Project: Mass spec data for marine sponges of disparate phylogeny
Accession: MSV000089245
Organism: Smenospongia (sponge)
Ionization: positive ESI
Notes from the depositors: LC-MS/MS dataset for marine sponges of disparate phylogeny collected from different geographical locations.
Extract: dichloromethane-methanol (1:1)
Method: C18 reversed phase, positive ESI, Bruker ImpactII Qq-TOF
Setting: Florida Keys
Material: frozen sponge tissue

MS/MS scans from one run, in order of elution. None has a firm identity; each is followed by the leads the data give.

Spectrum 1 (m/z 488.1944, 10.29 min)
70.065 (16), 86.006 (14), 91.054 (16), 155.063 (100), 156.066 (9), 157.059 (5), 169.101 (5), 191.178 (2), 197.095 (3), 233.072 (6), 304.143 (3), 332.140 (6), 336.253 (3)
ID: Fragments with one fitting formula: 91.054 C7H7+, 70.065 C4H8N+. Commonly read as 91.054 (benzyl or tropylium), 70.065 (proline immonium), though other structures fit.

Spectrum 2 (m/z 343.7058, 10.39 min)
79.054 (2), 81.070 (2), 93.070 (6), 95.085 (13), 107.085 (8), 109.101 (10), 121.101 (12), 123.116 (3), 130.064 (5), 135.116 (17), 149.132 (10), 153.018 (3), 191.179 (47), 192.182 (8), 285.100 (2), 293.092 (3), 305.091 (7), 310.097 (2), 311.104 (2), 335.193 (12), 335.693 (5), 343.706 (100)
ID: Fragments with one fitting formula: 135.116 C10H15+, 130.064 C9H8N+, 123.116 C9H15+, 121.101 C9H13+, 109.101 C8H13+, 107.085 C8H11+, 95.085 C7H11+, 93.070 C7H9+.

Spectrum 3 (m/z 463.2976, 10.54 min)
91.054 (2, C7H7+), 109.101 (2, C8H13+), 112.021 (2, C5H6NS+), 129.069 (21, C10H9+), 155.062 (3), 251.178 (3), 330.224 (6, C21H32NS+), 358.219 (7, C22H32NOS+), 361.267 (25, C22H37N2S+), 362.269 (6), 371.252 (2, C23H35N2S+ loss of C3H8O3), 389.261 (38, C23H37N2OS+ loss of C3H6O2), 390.265 (11), 391.264 (3), 407.213 (3), 417.292 (23, C25H41N2OS+ loss of CH2O2), 418.296 (6), 427.279 (2, C26H39N2OS+ loss of 2 H2O), 443.192 (3), 445.287 (13, C26H41N2O2S+ loss of H2O), 446.290 (3), 463.298 (100, C26H43N2O3S+ (precursor))
ID: C26H43N2O3S+; most likely C26H42N2O3S as [M+H]+. No structure assigned.

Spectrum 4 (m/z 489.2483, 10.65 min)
135.116 (2, C10H15+), 144.080 (3, C10H10N+), 155.063 (9, C9H12Cl+), 191.178 (8), 487.331 (3), 489.247 (100, C25H39ClN2NaO4+ (precursor))
ID: Tentatively Smenamide D, COC1=CC(=O)N(C(=O)C(C)=CC(C)CCC(=CCl)CCCN(C)C(C)=O)C1CC(C)C (C25H39ClN2O4, [M+Na]+). This ion alone may not settle the call.

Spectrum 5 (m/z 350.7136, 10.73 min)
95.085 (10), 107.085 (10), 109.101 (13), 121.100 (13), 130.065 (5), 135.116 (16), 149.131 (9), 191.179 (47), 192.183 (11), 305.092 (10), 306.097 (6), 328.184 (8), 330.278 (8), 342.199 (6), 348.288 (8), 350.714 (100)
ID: Fragments with one fitting formula: 149.131 C11H17+, 135.116 C10H15+, 130.065 C9H8N+, 121.100 C9H13+, 109.101 C8H13+, 107.085 C8H11+, 95.085 C7H11+.

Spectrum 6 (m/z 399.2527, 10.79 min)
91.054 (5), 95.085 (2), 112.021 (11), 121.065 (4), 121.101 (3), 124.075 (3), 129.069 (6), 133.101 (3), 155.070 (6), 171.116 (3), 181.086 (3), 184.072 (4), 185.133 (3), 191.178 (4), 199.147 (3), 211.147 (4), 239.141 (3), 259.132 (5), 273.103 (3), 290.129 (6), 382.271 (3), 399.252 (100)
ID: Fragments with one fitting formula: 171.116 C13H15+, 155.070 C8H11O3+, 133.101 C10H13+, 129.069 C10H9+, 121.101 C9H13+, 121.065 C8H9O+, 95.085 C7H11+, 91.054 C7H7+. Commonly read as 91.054 (benzyl or tropylium), though other structures fit.

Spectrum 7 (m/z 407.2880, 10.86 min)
70.065 (7, C4H8N+), 91.054 (20, C7H7+), 99.044 (8, C5H7O2+), 107.085 (10, C8H11+), 109.064 (10, C7H9O+), 111.044 (77, C6H7O2+), 112.021 (7), 117.070 (5, C9H9+), 128.070 (100, C6H10NO2+), 129.071 (12), 140.106 (8, C8H14NO+), 141.069 (6, C11H9+), 155.085 (18, C12H11+), 169.100 (6, C13H13+), 184.072 (25, C9H12O4+•), 211.147 (17, C16H19+), 239.142 (9), 250.143 (39, C14H20NO3+), 251.145 (8), 268.190 (37, C15H26NO3+), 277.115 (6), 405.158 (42)
ID: Tentatively Ypaoamide B, COC(=CC(=O)N1C(=O)C=CC1CC(C)C)CCNC(=O)CCCCC(C)(C)C (C23H38N2O4, [M+H]+). Class: Carboxylic acids and derivatives.
Chance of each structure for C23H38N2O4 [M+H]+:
- Ypaoamide B, COC(=CC(=O)N1C(=O)C=CC1CC(C)C)CCNC(=O)CCCCC(C)(C)C: 0.59
- something else: 0.41

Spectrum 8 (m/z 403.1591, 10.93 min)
91.054 (60, C7H7+), 93.070 (8, C7H9+), 95.085 (7, C7H11+), 105.069 (12, C8H9+), 107.085 (18, C8H11+), 109.064 (24, C7H9O+), 112.021 (28, C5H6NS+), 117.069 (14, C9H9+), 121.101 (8, C9H13+), 129.069 (20, C10H9+), 131.085 (9, C10H11+), 141.069 (16, C11H9+), 143.085 (12, C11H11+), 149.095 (10, C10H13O+), 155.085 (45, C12H11+), 169.100 (17, C13H13+), 183.116 (13, C14H15+), 211.147 (37, C16H19+), 221.131 (6, C17H17+), 239.142 (22, C17H19O+), 275.119 (16, C17H20ClO+), 403.159 (100, C22H28ClN2OS+ (precursor))
ID: Tentatively Isoconulothiazole B, CC(=CC(C)CCC(=CCl)Cc1ccccc1)C(=O)NC(C)c1nccs1 (C22H27ClN2OS, [M+H]+).
Chance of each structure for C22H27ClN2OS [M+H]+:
- Isoconulothiazole B, CC(=CC(C)CCC(=CCl)Cc1ccccc1)C(=O)NC(C)c1nccs1: 0.60
- something else: 0.40

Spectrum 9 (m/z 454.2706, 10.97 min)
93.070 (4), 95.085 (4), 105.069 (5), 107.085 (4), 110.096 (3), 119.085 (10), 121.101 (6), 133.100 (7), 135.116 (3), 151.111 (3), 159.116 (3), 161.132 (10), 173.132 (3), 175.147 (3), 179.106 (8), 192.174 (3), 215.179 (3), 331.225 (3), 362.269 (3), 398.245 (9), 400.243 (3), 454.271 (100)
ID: Candidate ion formulas, none certain: C24H41NO5P+ 0.59; C26H36N3O4+ 0.12. Top candidate: [M+H]+ of C24H40NO5P. Assuming C24H41NO5P+: assigned ions: 398.245 C21H37NO4P+, 215.179 C16H23+, 192.174 C13H22N+, 179.106 C11H15O2+, 175.147 C13H19+, 173.132 C13H17+, 161.132 C12H17+, 159.116 C12H15+, 151.111 C10H15O+, 135.116 C10H15+, 133.100 C10H13+, 121.101 C9H13+, 119.085 C9H11+, 110.096 C7H12N+, 107.085 C8H11+, 105.069 C8H9+, 95.085 C7H11+, 93.070 C7H9+.

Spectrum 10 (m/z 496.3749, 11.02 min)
86.096 (39, C5H12N+), 95.085 (5, C7H11+), 104.107 (98, C5H14NO+), 107.085 (6, C8H11+), 109.101 (5, C8H13+), 124.999 (27, C2H6O4P+), 132.102 (6, C6H14NO2+), 135.116 (6, C10H15+), 166.062 (7, C5H13NO3P+), 184.072 (58, C5H15NO4P+), 191.179 (17), 276.231 (8), 291.075 (7), 292.083 (15), 293.090 (22), 312.207 (10), 327.289 (9, C20H39O3+), 353.303 (6, C22H41O3+), 481.317 (6), 483.263 (18), 484.266 (8), 496.375 (100, C25H55NO6P+ (precursor))
ID: Tentatively the lipid LPC O-17:0 (C25H54NO6P, [M+H]+).

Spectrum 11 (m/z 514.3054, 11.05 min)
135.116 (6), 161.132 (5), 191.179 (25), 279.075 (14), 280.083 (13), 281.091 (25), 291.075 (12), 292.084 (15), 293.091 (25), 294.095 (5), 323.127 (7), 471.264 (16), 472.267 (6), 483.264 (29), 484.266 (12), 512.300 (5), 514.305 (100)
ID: Mass differences fit CH5N to 483.264. Fragments with one fitting formula: 161.132 C12H17+, 135.116 C10H15+. Candidate ion formulas, none certain: C32H40N3O3+ 0.16.

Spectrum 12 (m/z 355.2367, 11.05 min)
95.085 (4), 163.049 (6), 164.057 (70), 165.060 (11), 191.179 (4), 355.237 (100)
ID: Fragments with one fitting formula: 95.085 C7H11+. Candidate ion formulas, none certain: C22H31N2O2+ 0.47.

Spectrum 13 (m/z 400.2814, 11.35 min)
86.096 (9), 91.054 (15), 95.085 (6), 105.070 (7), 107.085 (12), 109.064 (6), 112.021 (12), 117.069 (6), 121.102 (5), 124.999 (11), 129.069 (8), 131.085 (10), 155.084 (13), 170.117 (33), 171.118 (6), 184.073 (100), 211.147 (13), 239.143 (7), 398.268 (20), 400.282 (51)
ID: Fragments with one fitting formula: 155.084 C12H11+, 131.085 C10H11+, 129.069 C10H9+, 117.069 C9H9+, 107.085 C8H11+, 105.070 C8H9+, 95.085 C7H11+, 91.054 C7H7+, 86.096 C5H12N+.

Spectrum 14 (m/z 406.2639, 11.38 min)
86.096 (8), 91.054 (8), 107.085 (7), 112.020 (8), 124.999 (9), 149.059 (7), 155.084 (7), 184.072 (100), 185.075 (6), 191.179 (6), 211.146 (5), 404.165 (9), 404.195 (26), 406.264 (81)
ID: Fragments with one fitting formula: 155.084 C12H11+, 107.085 C8H11+, 91.054 C7H7+, 86.096 C5H12N+.

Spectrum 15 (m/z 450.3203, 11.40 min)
95.085 (2), 113.059 (46, C6H9O2+), 114.063 (3), 294.278 (3), 320.258 (4), 338.268 (100, C20H36NO3+), 339.271 (20), 340.274 (3), 450.320 (43, C26H44NO5+ (precursor))
ID: Tentative composition C26H44NO5+.

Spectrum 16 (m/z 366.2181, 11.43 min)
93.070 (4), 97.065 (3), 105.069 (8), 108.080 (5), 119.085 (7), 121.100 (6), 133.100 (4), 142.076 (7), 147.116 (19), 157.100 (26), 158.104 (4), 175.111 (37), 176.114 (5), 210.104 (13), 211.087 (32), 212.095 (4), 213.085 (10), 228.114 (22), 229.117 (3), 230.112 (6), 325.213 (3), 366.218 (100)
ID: Fragments with one fitting formula: 157.100 C12H13+, 147.116 C11H15+, 133.100 C10H13+, 121.100 C9H13+, 119.085 C9H11+, 108.080 C7H10N+, 105.069 C8H9+, 97.065 C6H9O+, 93.070 C7H9+. Candidate ion formulas, none certain: C20H33NO3P+ 0.11.

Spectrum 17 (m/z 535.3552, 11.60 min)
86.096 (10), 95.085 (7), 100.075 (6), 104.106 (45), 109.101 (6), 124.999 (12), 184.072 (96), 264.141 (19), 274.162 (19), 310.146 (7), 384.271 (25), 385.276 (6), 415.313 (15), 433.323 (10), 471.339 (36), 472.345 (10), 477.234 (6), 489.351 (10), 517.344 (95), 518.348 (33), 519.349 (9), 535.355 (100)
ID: Mass differences fit H2O to 517.344, CH2O2 to 489.351, CH2O2 + H2O to 471.339. Candidate ion formulas, none certain: C30H51N2O4S+ 0.83. Top candidate: [M+H]+ of C30H50N2O4S. Assuming C30H51N2O4S+: assigned ions: 517.344 C30H49N2O3S+, 489.351 C29H49N2O2S+, 471.339 C29H47N2OS+, 433.323 C26H45N2OS+, 415.313 C26H43N2S+, 384.271 C25H38NS+, 310.146 C16H24NO3S+, 274.162 C17H24NS+, 264.141 C15H22NOS+, 109.101 C8H13+, 104.106 C5H14NO+, 100.075 C5H10NO+, 95.085 C7H11+, 86.096 C5H12N+.

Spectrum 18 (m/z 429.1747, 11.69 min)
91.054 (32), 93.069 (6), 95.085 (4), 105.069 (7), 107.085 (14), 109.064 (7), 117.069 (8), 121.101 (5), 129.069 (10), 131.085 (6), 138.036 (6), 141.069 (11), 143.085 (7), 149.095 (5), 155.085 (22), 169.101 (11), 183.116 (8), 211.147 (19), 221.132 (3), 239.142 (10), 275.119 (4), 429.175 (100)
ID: Mass differences fit C12H20O10 to 105.069. Candidate ion formulas, none certain: C20H29O10+ 0.86. Top candidate: [M+H]+ of C20H28O10. Assuming C20H29O10+: assigned ions: 239.142 C17H19O+, 221.132 C17H17+, 211.147 C16H19+, 183.116 C14H15+, 169.101 C13H13+, 155.085 C12H11+, 149.095 C10H13O+, 143.085 C11H11+, 141.069 C11H9+, 131.085 C10H11+, 129.069 C10H9+, 121.101 C9H13+, 117.069 C9H9+, 109.064 C7H9O+, 107.085 C8H11+, 105.069 C8H9+, 95.085 C7H11+, 93.069 C7H9+, 91.054 C7H7+.

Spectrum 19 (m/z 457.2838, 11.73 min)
107.085 (5, C8H11+), 109.100 (4, C8H13+), 191.178 (7), 250.085 (63, C16H12NO2+), 251.088 (13), 265.096 (73, C16H13N2O2+), 266.101 (22), 267.110 (8), 455.384 (4), 457.284 (100, C30H37N2O2+ (precursor))
ID: Tentative composition C30H37N2O2+.
Chance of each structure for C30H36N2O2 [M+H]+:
- CCN(CC)Cc1cc2ccccc2c(-c2c(O)c(CN(CC)CC)cc3ccccc23)c1O: 0.16
- CC(C)N(Cc1cc2ccccc2c(-c2c(O)c(CN(C)C)cc3ccccc23)c1O)C(C)C: 0.04
- something else: 0.80

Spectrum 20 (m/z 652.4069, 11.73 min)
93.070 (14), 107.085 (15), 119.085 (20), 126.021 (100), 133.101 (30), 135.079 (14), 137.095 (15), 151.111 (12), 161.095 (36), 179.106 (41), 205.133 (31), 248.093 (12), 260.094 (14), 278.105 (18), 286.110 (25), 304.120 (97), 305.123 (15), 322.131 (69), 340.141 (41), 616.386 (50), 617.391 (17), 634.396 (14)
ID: Mass differences fit H2O to 634.396, 2 H2O to 616.386. Fragments with one fitting formula: 133.101 C10H13+, 119.085 C9H11+, 107.085 C8H11+, 93.070 C7H9+.

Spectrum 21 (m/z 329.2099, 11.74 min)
95.085 (2), 107.049 (6, C7H7O+), 109.101 (2), 135.043 (6, C8H7O2+), 139.038 (43, C7H7O3+), 140.042 (3), 153.054 (100, C8H9O3+), 154.057 (10), 163.147 (4, C12H19+), 177.054 (2), 191.069 (4), 191.178 (4), 329.210 (33, C21H29O3+ (precursor))
ID: C21H29O3+; most likely C21H28O3 as [M+H]+. No structure assigned.

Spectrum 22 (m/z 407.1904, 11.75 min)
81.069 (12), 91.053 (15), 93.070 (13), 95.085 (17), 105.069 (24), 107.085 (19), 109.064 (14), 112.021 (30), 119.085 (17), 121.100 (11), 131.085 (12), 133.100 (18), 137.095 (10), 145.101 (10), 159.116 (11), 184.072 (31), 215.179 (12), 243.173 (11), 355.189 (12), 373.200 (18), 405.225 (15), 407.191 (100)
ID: Fragments with one fitting formula: 159.116 C12H15+, 145.101 C11H13+, 133.100 C10H13+, 131.085 C10H11+, 121.100 C9H13+, 119.085 C9H11+, 107.085 C8H11+, 105.069 C8H9+, 95.085 C7H11+, 93.070 C7H9+, 91.053 C7H7+, 81.069 C6H9+. Commonly read as 91.053 (benzyl or tropylium), though other structures fit.
